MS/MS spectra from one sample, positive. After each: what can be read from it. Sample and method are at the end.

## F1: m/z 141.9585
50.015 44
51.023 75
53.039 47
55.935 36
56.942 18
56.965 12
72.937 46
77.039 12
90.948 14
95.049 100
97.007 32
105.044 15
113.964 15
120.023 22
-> Probably not a sample metabolite as such: iron adduct ion, FeC3H4NO2+. Retention time: 5.1 min.

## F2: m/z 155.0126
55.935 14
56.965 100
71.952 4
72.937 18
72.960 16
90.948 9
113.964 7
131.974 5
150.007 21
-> Reads as inorganic or metal-containing ion. Retention time: 5.1 min.

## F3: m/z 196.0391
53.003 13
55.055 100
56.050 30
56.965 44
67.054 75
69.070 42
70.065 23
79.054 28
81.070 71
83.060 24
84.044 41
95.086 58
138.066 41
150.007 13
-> Fragments with one fitting formula: 70.065 C4H8N+, 56.050 C3H6N+, 55.055 C4H7+. Retention time: 5.2 min.

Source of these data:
Organism: Homo sapiens
Mass spectrometer: Q Exactive
Study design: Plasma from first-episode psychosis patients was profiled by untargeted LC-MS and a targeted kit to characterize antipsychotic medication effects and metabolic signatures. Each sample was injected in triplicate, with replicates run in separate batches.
Clinical group: first episode psychosis
Material: plasma
Title: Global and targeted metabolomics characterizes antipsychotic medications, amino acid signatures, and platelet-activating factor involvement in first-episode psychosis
